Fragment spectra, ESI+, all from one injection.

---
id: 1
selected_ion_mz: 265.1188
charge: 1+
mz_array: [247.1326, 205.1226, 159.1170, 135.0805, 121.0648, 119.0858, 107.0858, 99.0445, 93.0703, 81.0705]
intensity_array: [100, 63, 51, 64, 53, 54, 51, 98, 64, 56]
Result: Composition C13H17N2O4+; not identified further. Likely class: Carboxylic acids and derivatives. A better scan would help confirm this. (p = 0.98). Elutes at 220 s.
Annotated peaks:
  81.0705 C6H9+
  93.0703 C7H9+
  99.0445 C5H7O2+
  107.0858 C8H11+
  119.0858 C9H11+
  121.0648 C8H9O+
  135.0805 C9H11O+
  159.1170 C12H15+

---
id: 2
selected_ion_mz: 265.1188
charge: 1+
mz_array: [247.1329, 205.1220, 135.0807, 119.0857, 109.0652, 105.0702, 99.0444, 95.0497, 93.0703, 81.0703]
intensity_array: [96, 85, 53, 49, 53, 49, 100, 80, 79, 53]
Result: [M+H]+ of C13H16N2O4, probably Phenylacetylglutamine, NC(=O)CCC(NC(=O)Cc1ccccc1)C(=O)O. Likely class: Carboxylic acids and derivatives. A better scan would help confirm this. (p = 0.75). Elutes at 224 s.
Annotated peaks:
  81.0703 C6H9+
  93.0703 C7H9+ (*Cc1ccccc1)
  95.0497 C6H7O+
  99.0444 C5H7O2+
  105.0702 C8H9+
  109.0652 C7H9O+
  119.0857 C9H11+
  135.0807 C9H11O+
Candidates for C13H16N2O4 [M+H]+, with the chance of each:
  0.75 Phenylacetylglutamine, NC(=O)CCC(NC(=O)Cc1ccccc1)C(=O)O
  0.25 something else

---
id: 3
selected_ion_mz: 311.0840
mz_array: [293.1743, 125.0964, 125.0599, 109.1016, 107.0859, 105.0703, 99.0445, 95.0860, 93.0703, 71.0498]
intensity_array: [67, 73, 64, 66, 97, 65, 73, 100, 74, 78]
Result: Likely Sulfadimethoxine, COc1cc(NS(=O)(=O)c2ccc(N)cc2)nc(OC)n1 or a close isomer (C12H14N4O4S, [M+H]+). A better scan would help confirm this. (p = 0.71). Elutes at 218 s.
Annotated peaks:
  71.0498 C4H7O+
  93.0703 C7H9+
  95.0860 C7H11+
  99.0445 C5H7O2+
  105.0703 C8H9+
  107.0859 C8H11+
  109.1016 C8H13+
  125.0599 C7H9O2+
  125.0964 C8H13O+
Candidates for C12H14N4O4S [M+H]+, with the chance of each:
  0.31 Sulfadimethoxine, COc1cc(NS(=O)(=O)c2ccc(N)cc2)nc(OC)n1
  0.06 Sulfadoxine, COc1ncnc(NS(=O)(=O)c2ccc(N)cc2)c1OC
  0.05 sulphamoprine, COc1cc(OC)nc(NS(=O)(=O)c2ccc(N)cc2)n1
  0.58 something else

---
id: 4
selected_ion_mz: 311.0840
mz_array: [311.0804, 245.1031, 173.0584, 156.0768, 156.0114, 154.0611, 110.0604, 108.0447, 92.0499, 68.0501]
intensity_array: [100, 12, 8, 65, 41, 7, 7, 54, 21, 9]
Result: Likely Sulfadimethoxine, COc1cc(NS(=O)(=O)c2ccc(N)cc2)nc(OC)n1 or a close isomer (C12H14N4O4S, [M+H]+). (p = 0.78). Elutes at 226 s.
Annotated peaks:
  68.0501 C4H6N+
  92.0499 C6H6N+
  108.0447 C6H6NO+
  110.0604 C6H8NO+
  154.0611 C6H8N3O2+
  156.0114 C6H6NO2S+
  156.0768 C6H10N3O2+
  173.0584 C9H7N3O+•
  245.1031 C12H13N4O2+ (H2O2S lost)
  311.0804 C12H15N4O4S+ (precursor)
Candidates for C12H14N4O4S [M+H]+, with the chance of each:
  0.37 Sulfadimethoxine, COc1cc(NS(=O)(=O)c2ccc(N)cc2)nc(OC)n1
  0.11 Sulfadoxine, COc1ncnc(NS(=O)(=O)c2ccc(N)cc2)c1OC
  0.04 sulphamoprine, COc1cc(OC)nc(NS(=O)(=O)c2ccc(N)cc2)n1
  0.48 something else

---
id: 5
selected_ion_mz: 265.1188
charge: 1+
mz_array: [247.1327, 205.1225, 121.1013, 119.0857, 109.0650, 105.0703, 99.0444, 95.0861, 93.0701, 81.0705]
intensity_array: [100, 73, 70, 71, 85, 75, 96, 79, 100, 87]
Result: [M+H]+ of C13H16N2O4, probably Phenylacetylglutamine, NC(=O)CCC(NC(=O)Cc1ccccc1)C(=O)O. A better scan would help confirm this. (p = 0.75). Elutes at 216 s.
Annotated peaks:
  81.0705 C6H9+
  93.0701 C7H9+ (*Cc1ccccc1)
  95.0861 C7H11+
  99.0444 C5H7O2+
  105.0703 C8H9+
  109.0650 C7H9O+
  119.0857 C9H11+
  121.1013 C9H13+
Candidates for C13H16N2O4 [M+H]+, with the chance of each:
  0.75 Phenylacetylglutamine, NC(=O)CCC(NC(=O)Cc1ccccc1)C(=O)O
  0.25 something else

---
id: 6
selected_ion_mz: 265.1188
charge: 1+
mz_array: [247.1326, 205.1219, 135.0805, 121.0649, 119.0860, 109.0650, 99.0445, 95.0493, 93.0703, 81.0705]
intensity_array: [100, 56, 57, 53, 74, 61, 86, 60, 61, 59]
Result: Composition C13H17N2O4+; not identified further. A better scan would help confirm this. (p = 0.98). Elutes at 226 s.
Annotated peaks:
  81.0705 C6H9+
  93.0703 C7H9+
  95.0493 C6H7O+
  99.0445 C5H7O2+
  109.0650 C7H9O+
  119.0860 C9H11+
  121.0649 C8H9O+
  135.0805 C9H11O+

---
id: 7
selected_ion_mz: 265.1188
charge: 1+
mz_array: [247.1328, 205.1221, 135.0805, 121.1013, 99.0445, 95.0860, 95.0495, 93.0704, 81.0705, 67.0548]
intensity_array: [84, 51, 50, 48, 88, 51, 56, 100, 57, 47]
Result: [M+H]+ of C13H16N2O4, probably Phenylacetylglutamine, NC(=O)CCC(NC(=O)Cc1ccccc1)C(=O)O. A better scan would help confirm this. (p = 0.75). Elutes at 217 s.
Annotated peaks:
  67.0548 C5H7+
  81.0705 C6H9+
  93.0704 C7H9+ (*Cc1ccccc1)
  95.0495 C6H7O+
  95.0860 C7H11+
  99.0445 C5H7O2+
  121.1013 C9H13+
  135.0805 C9H11O+
Candidates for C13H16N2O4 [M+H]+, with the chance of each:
  0.75 Phenylacetylglutamine, NC(=O)CCC(NC(=O)Cc1ccccc1)C(=O)O
  0.25 something else

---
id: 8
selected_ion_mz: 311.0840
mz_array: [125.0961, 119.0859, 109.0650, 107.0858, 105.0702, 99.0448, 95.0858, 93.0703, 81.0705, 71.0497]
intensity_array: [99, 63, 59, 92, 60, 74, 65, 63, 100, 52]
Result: Likely Sulfadimethoxine, COc1cc(NS(=O)(=O)c2ccc(N)cc2)nc(OC)n1 or a close isomer (C12H14N4O4S, [M+H]+). A better scan would help confirm this. (p = 0.83). Elutes at 225 s.
Annotated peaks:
  71.0497 C4H7O+
  81.0705 C6H9+
  93.0703 C7H9+
  95.0858 C7H11+
  99.0448 C5H7O2+
  105.0702 C8H9+
  107.0858 C8H11+
  109.0650 C7H9O+
  119.0859 C9H11+
  125.0961 C8H13O+
Candidates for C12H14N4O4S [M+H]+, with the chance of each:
  0.35 Sulfadimethoxine, COc1cc(NS(=O)(=O)c2ccc(N)cc2)nc(OC)n1
  0.07 Sulfadoxine, COc1ncnc(NS(=O)(=O)c2ccc(N)cc2)c1OC
  0.05 sulphamoprine, COc1cc(OC)nc(NS(=O)(=O)c2ccc(N)cc2)n1
  0.53 something else

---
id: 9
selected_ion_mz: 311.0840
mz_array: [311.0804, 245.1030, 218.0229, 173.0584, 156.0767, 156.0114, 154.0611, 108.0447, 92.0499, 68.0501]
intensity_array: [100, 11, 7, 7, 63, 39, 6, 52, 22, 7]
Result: [M+H]+ of C12H14N4O4S, probably Sulfadimethoxine, COc1cc(NS(=O)(=O)c2ccc(N)cc2)nc(OC)n1. (p = 0.78). Elutes at 227 s.
Annotated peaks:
  68.0501 C4H6N+
  92.0499 C6H6N+ (*c1ccc(N)cc1)
  108.0447 C6H6NO+
  154.0611 C6H8N3O2+ (*Nc1cc(OC)nc(OC)n1)
  156.0114 C6H6NO2S+ (*S(=O)(=O)c1ccc(N)cc1)
  156.0767 C6H10N3O2+ (*Nc1cc(OC)nc(OC)n1)
  173.0584 C9H7N3O+•
  218.0229 C6H8N3O4S+ (*S(=O)(=O)Nc1cc(OC)nc(OC)n1)
  245.1030 C12H13N4O2+ (H2O2S lost)
  311.0804 C12H15N4O4S+ (precursor)
Candidates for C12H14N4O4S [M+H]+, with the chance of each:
  0.78 Sulfadimethoxine, COc1cc(NS(=O)(=O)c2ccc(N)cc2)nc(OC)n1
  0.09 sulphamoprine, COc1cc(OC)nc(NS(=O)(=O)c2ccc(N)cc2)n1
  0.05 Sulfadoxine, COc1ncnc(NS(=O)(=O)c2ccc(N)cc2)c1OC
  0.08 something else

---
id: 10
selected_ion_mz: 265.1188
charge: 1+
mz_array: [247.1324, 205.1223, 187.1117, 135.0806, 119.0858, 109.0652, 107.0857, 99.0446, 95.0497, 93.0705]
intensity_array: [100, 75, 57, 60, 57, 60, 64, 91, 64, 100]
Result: Composition C13H17N2O4+; not identified further. Likely class: Carboxylic acids and derivatives. A better scan would help confirm this. (p = 0.98). Elutes at 227 s.
Annotated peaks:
  93.0705 C7H9+
  95.0497 C6H7O+
  99.0446 C5H7O2+
  107.0857 C8H11+
  109.0652 C7H9O+
  119.0858 C9H11+
  135.0806 C9H11O+

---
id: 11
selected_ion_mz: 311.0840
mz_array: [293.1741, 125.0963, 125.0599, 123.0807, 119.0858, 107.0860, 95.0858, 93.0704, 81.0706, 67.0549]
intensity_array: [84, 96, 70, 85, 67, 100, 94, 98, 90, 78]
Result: Likely Sulfadimethoxine, COc1cc(NS(=O)(=O)c2ccc(N)cc2)nc(OC)n1 or a close isomer (C12H14N4O4S, [M+H]+). A better scan would help confirm this. (p = 0.70). Elutes at 218 s.
Annotated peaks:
  67.0549 C5H7+
  81.0706 C6H9+
  93.0704 C7H9+
  95.0858 C7H11+
  107.0860 C8H11+
  119.0858 C9H11+
  123.0807 C8H11O+
  125.0599 C7H9O2+
  125.0963 C8H13O+
Candidates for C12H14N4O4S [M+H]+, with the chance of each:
  0.31 Sulfadimethoxine, COc1cc(NS(=O)(=O)c2ccc(N)cc2)nc(OC)n1
  0.06 Sulfadoxine, COc1ncnc(NS(=O)(=O)c2ccc(N)cc2)c1OC
  0.05 sulphamoprine, COc1cc(OC)nc(NS(=O)(=O)c2ccc(N)cc2)n1
  0.58 something else

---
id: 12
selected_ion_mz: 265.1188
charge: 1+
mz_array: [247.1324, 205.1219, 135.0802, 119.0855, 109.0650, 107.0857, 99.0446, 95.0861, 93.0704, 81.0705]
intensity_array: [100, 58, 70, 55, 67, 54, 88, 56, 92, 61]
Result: Composition C13H17N2O4+; not identified further. A better scan would help confirm this. (p = 0.98). Elutes at 220 s.
Annotated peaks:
  81.0705 C6H9+
  93.0704 C7H9+
  95.0861 C7H11+
  99.0446 C5H7O2+
  107.0857 C8H11+
  109.0650 C7H9O+
  119.0855 C9H11+
  135.0802 C9H11O+

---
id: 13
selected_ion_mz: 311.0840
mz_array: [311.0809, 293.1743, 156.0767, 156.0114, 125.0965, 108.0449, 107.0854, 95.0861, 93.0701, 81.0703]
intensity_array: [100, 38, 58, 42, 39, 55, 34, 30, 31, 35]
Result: Likely Sulfadimethoxine, COc1cc(NS(=O)(=O)c2ccc(N)cc2)nc(OC)n1 or a close isomer (C12H14N4O4S, [M+H]+). Likely class: Benzene and substituted derivatives. A better scan would help confirm this. (p = 0.84). Elutes at 225 s.
Annotated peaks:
  81.0703 C6H9+
  93.0701 C7H9+
  95.0861 C7H11+
  107.0854 C8H11+
  108.0449 C6H6NO+
  125.0965 C8H13O+
  156.0114 C6H6NO2S+
  156.0767 C6H10N3O2+
  311.0809 C12H15N4O4S+ (precursor)
Candidates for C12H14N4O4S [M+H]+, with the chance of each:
  0.35 Sulfadimethoxine, COc1cc(NS(=O)(=O)c2ccc(N)cc2)nc(OC)n1
  0.07 Sulfadoxine, COc1ncnc(NS(=O)(=O)c2ccc(N)cc2)c1OC
  0.05 sulphamoprine, COc1cc(OC)nc(NS(=O)(=O)c2ccc(N)cc2)n1
  0.53 something else

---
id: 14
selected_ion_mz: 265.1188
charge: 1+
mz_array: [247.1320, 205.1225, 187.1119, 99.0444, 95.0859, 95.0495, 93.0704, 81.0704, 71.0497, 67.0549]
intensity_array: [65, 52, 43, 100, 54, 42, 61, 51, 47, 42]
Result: [M+H]+ of C13H16N2O4, probably Phenylacetylglutamine, NC(=O)CCC(NC(=O)Cc1ccccc1)C(=O)O. Likely class: Carboxylic acids and derivatives. A better scan would help confirm this. (p = 0.75). Elutes at 227 s.
Annotated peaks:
  67.0549 C5H7+
  71.0497 C4H7O+
  81.0704 C6H9+
  93.0704 C7H9+ (*Cc1ccccc1)
  95.0495 C6H7O+
  95.0859 C7H11+
  99.0444 C5H7O2+
Candidates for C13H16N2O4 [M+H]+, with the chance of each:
  0.75 Phenylacetylglutamine, NC(=O)CCC(NC(=O)Cc1ccccc1)C(=O)O
  0.25 something else

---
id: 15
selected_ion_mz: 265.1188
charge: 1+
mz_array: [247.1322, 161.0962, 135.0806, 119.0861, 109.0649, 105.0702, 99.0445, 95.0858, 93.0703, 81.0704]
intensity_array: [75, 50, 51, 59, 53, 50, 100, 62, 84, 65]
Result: [M+H]+ of C13H16N2O4, probably Phenylacetylglutamine, NC(=O)CCC(NC(=O)Cc1ccccc1)C(=O)O. A better scan would help confirm this. (p = 0.75). Elutes at 222 s.
Annotated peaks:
  81.0704 C6H9+
  93.0703 C7H9+ (*Cc1ccccc1)
  95.0858 C7H11+
  99.0445 C5H7O2+
  105.0702 C8H9+
  109.0649 C7H9O+
  119.0861 C9H11+
  135.0806 C9H11O+
  161.0962 C11H13O+
Candidates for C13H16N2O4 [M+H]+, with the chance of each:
  0.75 Phenylacetylglutamine, NC(=O)CCC(NC(=O)Cc1ccccc1)C(=O)O
  0.25 something else

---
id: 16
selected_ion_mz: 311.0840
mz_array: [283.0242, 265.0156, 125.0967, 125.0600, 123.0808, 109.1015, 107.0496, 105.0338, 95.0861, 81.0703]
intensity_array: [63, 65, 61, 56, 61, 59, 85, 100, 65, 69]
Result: [M+H]+ of C12H14N4O4S; a weak lead is Sulfadimethoxine, COc1cc(NS(=O)(=O)c2ccc(N)cc2)nc(OC)n1 or something close to it. A better scan would help confirm this. (p = 0.60). Elutes at 216 s.
Annotated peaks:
  81.0703 C6H9+
  95.0861 C7H11+
  105.0338 C7H5O+
  107.0496 C7H7O+
  109.1015 C8H13+
  123.0808 C8H11O+
  125.0600 C7H9O2+
  125.0967 C8H13O+
  265.0156 C10H7N3O4S+•
Candidates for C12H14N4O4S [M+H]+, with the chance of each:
  0.27 Sulfadimethoxine, COc1cc(NS(=O)(=O)c2ccc(N)cc2)nc(OC)n1
  0.06 Sulfadoxine, COc1ncnc(NS(=O)(=O)c2ccc(N)cc2)c1OC
  0.04 sulphamoprine, COc1cc(OC)nc(NS(=O)(=O)c2ccc(N)cc2)n1
  0.63 something else

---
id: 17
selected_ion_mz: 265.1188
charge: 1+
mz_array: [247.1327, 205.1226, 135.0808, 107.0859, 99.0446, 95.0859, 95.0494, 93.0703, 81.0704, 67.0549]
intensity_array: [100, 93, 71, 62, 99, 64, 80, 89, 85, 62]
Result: Composition C13H17N2O4+; not identified further. A better scan would help confirm this. (p = 0.98). Elutes at 217 s.
Annotated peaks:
  67.0549 C5H7+
  81.0704 C6H9+
  93.0703 C7H9+
  95.0494 C6H7O+
  95.0859 C7H11+
  99.0446 C5H7O2+
  107.0859 C8H11+
  135.0808 C9H11O+

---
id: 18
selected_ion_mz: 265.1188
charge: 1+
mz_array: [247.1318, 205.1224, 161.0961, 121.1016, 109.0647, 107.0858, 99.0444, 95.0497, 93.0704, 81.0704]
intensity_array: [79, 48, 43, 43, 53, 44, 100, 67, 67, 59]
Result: [M+H]+ of C13H16N2O4, probably Phenylacetylglutamine, NC(=O)CCC(NC(=O)Cc1ccccc1)C(=O)O. Likely class: Carboxylic acids and derivatives. A better scan would help confirm this. (p = 0.73). Elutes at 224 s.
Annotated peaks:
  81.0704 C6H9+
  93.0704 C7H9+ (*Cc1ccccc1)
  95.0497 C6H7O+
  99.0444 C5H7O2+
  107.0858 C8H11+
  109.0647 C7H9O+
  121.1016 C9H13+
  161.0961 C11H13O+
Candidates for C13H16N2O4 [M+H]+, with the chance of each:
  0.73 Phenylacetylglutamine, NC(=O)CCC(NC(=O)Cc1ccccc1)C(=O)O
  0.03 2-amino-5-oxo-5-[(2-phenylacetyl)amino]pentanoic acid, NC(CCC(=O)NC(=O)Cc1ccccc1)C(=O)O
  0.24 something else

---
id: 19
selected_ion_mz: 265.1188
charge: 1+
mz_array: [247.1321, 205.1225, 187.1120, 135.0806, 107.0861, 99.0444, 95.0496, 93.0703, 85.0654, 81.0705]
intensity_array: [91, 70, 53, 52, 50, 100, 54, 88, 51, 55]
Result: [M+H]+ of C13H16N2O4, probably Phenylacetylglutamine, NC(=O)CCC(NC(=O)Cc1ccccc1)C(=O)O. Likely class: Carboxylic acids and derivatives. A better scan would help confirm this. (p = 0.75). Elutes at 221 s.
Annotated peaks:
  81.0705 C6H9+
  85.0654 C5H9O+
  93.0703 C7H9+ (*Cc1ccccc1)
  95.0496 C6H7O+
  99.0444 C5H7O2+
  107.0861 C8H11+
  135.0806 C9H11O+
Candidates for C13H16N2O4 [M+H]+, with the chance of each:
  0.75 Phenylacetylglutamine, NC(=O)CCC(NC(=O)Cc1ccccc1)C(=O)O
  0.25 something else

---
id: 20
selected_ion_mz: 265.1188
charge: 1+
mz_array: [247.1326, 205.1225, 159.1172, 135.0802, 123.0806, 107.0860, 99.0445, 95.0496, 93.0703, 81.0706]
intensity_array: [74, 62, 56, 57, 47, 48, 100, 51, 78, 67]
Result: [M+H]+ of C13H16N2O4, probably Phenylacetylglutamine, NC(=O)CCC(NC(=O)Cc1ccccc1)C(=O)O. Likely class: Carboxylic acids and derivatives. A better scan would help confirm this. (p = 0.75). Elutes at 219 s.
Annotated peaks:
  81.0706 C6H9+
  93.0703 C7H9+ (*Cc1ccccc1)
  95.0496 C6H7O+
  99.0445 C5H7O2+
  107.0860 C8H11+
  123.0806 C8H11O+
  135.0802 C9H11O+
  159.1172 C12H15+
Candidates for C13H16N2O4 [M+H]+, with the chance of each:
  0.75 Phenylacetylglutamine, NC(=O)CCC(NC(=O)Cc1ccccc1)C(=O)O
  0.25 something else

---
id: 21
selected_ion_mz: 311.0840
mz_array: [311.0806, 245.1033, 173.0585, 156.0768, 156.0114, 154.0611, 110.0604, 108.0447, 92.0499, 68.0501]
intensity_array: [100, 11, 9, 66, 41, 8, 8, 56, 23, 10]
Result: Likely Sulfadimethoxine, COc1cc(NS(=O)(=O)c2ccc(N)cc2)nc(OC)n1 or a close isomer (C12H14N4O4S, [M+H]+). (p = 0.78). Elutes at 226 s.
Annotated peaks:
  68.0501 C4H6N+
  92.0499 C6H6N+
  108.0447 C6H6NO+
  110.0604 C6H8NO+
  154.0611 C6H8N3O2+
  156.0114 C6H6NO2S+
  156.0768 C6H10N3O2+
  173.0585 C9H7N3O+•
  245.1033 C12H13N4O2+ (H2O2S lost)
  311.0806 C12H15N4O4S+ (precursor)
Candidates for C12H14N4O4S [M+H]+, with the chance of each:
  0.37 Sulfadimethoxine, COc1cc(NS(=O)(=O)c2ccc(N)cc2)nc(OC)n1
  0.11 Sulfadoxine, COc1ncnc(NS(=O)(=O)c2ccc(N)cc2)c1OC
  0.04 sulphamoprine, COc1cc(OC)nc(NS(=O)(=O)c2ccc(N)cc2)n1
  0.48 something else

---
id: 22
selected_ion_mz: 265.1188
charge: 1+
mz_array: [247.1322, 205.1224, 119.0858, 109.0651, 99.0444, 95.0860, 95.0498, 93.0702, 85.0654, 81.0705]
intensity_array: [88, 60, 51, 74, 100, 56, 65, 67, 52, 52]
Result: [M+H]+ of C13H16N2O4, probably Phenylacetylglutamine, NC(=O)CCC(NC(=O)Cc1ccccc1)C(=O)O. A better scan would help confirm this. (p = 0.74). Elutes at 226 s.
Annotated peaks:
  81.0705 C6H9+
  85.0654 C5H9O+
  93.0702 C7H9+ (*Cc1ccccc1)
  95.0498 C6H7O+
  95.0860 C7H11+
  99.0444 C5H7O2+
  109.0651 C7H9O+
  119.0858 C9H11+
Candidates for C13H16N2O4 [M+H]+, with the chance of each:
  0.74 Phenylacetylglutamine, NC(=O)CCC(NC(=O)Cc1ccccc1)C(=O)O
  0.03 NC(=O)CCC(NC(=O)C=CC1C=CC=C1)C(=O)O (in silico)
  0.23 something else

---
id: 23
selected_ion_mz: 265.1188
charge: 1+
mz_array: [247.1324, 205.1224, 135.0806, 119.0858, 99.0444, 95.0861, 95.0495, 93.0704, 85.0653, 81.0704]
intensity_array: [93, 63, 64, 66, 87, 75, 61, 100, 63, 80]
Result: [M+H]+ of C13H16N2O4, probably Phenylacetylglutamine, NC(=O)CCC(NC(=O)Cc1ccccc1)C(=O)O. A better scan would help confirm this. (p = 0.75). Elutes at 218 s.
Annotated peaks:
  81.0704 C6H9+
  85.0653 C5H9O+
  93.0704 C7H9+ (*Cc1ccccc1)
  95.0495 C6H7O+
  95.0861 C7H11+
  99.0444 C5H7O2+
  119.0858 C9H11+
  135.0806 C9H11O+
Candidates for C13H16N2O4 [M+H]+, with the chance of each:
  0.75 Phenylacetylglutamine, NC(=O)CCC(NC(=O)Cc1ccccc1)C(=O)O
  0.25 something else

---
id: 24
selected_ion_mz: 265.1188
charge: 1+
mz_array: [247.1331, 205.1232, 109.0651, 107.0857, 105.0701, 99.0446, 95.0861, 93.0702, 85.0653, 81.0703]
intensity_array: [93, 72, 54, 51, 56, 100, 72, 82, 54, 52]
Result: [M+H]+ of C13H16N2O4, probably Phenylacetylglutamine, NC(=O)CCC(NC(=O)Cc1ccccc1)C(=O)O. Likely class: Carboxylic acids and derivatives. A better scan would help confirm this. (p = 0.75). Elutes at 223 s.
Annotated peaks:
  81.0703 C6H9+
  85.0653 C5H9O+
  93.0702 C7H9+ (*Cc1ccccc1)
  95.0861 C7H11+
  99.0446 C5H7O2+
  105.0701 C8H9+
  107.0857 C8H11+
  109.0651 C7H9O+
Candidates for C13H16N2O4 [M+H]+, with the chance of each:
  0.75 Phenylacetylglutamine, NC(=O)CCC(NC(=O)Cc1ccccc1)C(=O)O
  0.25 something else

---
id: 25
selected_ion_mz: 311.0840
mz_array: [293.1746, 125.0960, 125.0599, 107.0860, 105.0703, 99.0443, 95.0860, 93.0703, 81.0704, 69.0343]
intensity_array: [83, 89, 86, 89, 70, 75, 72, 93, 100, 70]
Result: Likely Sulfadimethoxine, COc1cc(NS(=O)(=O)c2ccc(N)cc2)nc(OC)n1 or a close isomer (C12H14N4O4S, [M+H]+). A better scan would help confirm this. (p = 0.80). Elutes at 220 s.
Annotated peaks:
  69.0343 C4H5O+
  81.0704 C6H9+
  93.0703 C7H9+
  95.0860 C7H11+
  99.0443 C5H7O2+
  105.0703 C8H9+
  107.0860 C8H11+
  125.0599 C7H9O2+
  125.0960 C8H13O+
Candidates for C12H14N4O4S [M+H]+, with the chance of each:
  0.35 Sulfadimethoxine, COc1cc(NS(=O)(=O)c2ccc(N)cc2)nc(OC)n1
  0.07 Sulfadoxine, COc1ncnc(NS(=O)(=O)c2ccc(N)cc2)c1OC
  0.05 sulphamoprine, COc1cc(OC)nc(NS(=O)(=O)c2ccc(N)cc2)n1
  0.53 something else

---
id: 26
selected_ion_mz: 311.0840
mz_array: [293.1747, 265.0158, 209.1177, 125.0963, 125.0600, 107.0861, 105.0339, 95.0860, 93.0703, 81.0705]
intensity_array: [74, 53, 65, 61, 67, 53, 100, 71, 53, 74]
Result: Likely Sulfadimethoxine, COc1cc(NS(=O)(=O)c2ccc(N)cc2)nc(OC)n1 or a close isomer (C12H14N4O4S, [M+H]+). A better scan would help confirm this. (p = 0.73). Elutes at 217 s.
Annotated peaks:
  81.0705 C6H9+
  93.0703 C7H9+
  95.0860 C7H11+
  105.0339 C7H5O+
  107.0861 C8H11+
  125.0600 C7H9O2+
  125.0963 C8H13O+
  265.0158 C10H7N3O4S+•
Candidates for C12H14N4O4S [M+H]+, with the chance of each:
  0.31 Sulfadimethoxine, COc1cc(NS(=O)(=O)c2ccc(N)cc2)nc(OC)n1
  0.06 Sulfadoxine, COc1ncnc(NS(=O)(=O)c2ccc(N)cc2)c1OC
  0.05 sulphamoprine, COc1cc(OC)nc(NS(=O)(=O)c2ccc(N)cc2)n1
  0.58 something else

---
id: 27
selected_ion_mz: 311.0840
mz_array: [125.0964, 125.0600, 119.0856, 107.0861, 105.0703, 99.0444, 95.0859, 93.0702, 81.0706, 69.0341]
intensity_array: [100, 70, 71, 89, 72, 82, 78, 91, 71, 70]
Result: Likely Sulfadimethoxine, COc1cc(NS(=O)(=O)c2ccc(N)cc2)nc(OC)n1 or a close isomer (C12H14N4O4S, [M+H]+). A better scan would help confirm this. (p = 0.75). Elutes at 219 s.
Annotated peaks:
  69.0341 C4H5O+
  81.0706 C6H9+
  93.0702 C7H9+
  95.0859 C7H11+
  99.0444 C5H7O2+
  105.0703 C8H9+
  107.0861 C8H11+
  119.0856 C9H11+
  125.0600 C7H9O2+
  125.0964 C8H13O+
Candidates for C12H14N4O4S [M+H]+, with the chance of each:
  0.31 Sulfadimethoxine, COc1cc(NS(=O)(=O)c2ccc(N)cc2)nc(OC)n1
  0.06 Sulfadoxine, COc1ncnc(NS(=O)(=O)c2ccc(N)cc2)c1OC
  0.05 sulphamoprine, COc1cc(OC)nc(NS(=O)(=O)c2ccc(N)cc2)n1
  0.58 something else

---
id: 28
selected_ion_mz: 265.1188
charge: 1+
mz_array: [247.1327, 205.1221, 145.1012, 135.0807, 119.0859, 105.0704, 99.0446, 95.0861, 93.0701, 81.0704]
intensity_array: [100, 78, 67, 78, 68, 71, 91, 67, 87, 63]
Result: Composition C13H17N2O4+; not identified further. Likely class: Carboxylic acids and derivatives. A better scan would help confirm this. (p = 0.98). Elutes at 225 s.
Annotated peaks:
  81.0704 C6H9+
  93.0701 C7H9+
  95.0861 C7H11+
  99.0446 C5H7O2+
  105.0704 C8H9+
  119.0859 C9H11+
  135.0807 C9H11O+
  145.1012 C11H13+

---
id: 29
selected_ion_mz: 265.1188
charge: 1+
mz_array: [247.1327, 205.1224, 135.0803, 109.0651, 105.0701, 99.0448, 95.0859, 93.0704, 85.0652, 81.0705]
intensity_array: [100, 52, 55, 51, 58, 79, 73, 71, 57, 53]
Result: Composition C13H17N2O4+; not identified further. Likely class: Carboxylic acids and derivatives. A better scan would help confirm this. (p = 0.98). Elutes at 219 s.
Annotated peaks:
  81.0705 C6H9+
  85.0652 C5H9O+
  93.0704 C7H9+
  95.0859 C7H11+
  99.0448 C5H7O2+
  105.0701 C8H9+
  109.0651 C7H9O+
  135.0803 C9H11O+

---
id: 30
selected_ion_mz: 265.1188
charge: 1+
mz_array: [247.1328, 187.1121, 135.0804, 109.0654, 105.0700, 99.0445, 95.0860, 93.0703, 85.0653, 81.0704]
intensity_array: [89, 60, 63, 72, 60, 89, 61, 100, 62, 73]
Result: [M+H]+ of C13H16N2O4, probably Phenylacetylglutamine, NC(=O)CCC(NC(=O)Cc1ccccc1)C(=O)O. A better scan would help confirm this. (p = 0.75). Elutes at 222 s.
Annotated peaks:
  81.0704 C6H9+
  85.0653 C5H9O+
  93.0703 C7H9+ (*Cc1ccccc1)
  95.0860 C7H11+
  99.0445 C5H7O2+
  105.0700 C8H9+
  109.0654 C7H9O+
  135.0804 C9H11O+
Candidates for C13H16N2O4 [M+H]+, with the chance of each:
  0.75 Phenylacetylglutamine, NC(=O)CCC(NC(=O)Cc1ccccc1)C(=O)O
  0.25 something else

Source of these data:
MS platform: Q Exactive Plus
Run type: blank
Data set: Swabbing Project Massive Documents data
MassIVE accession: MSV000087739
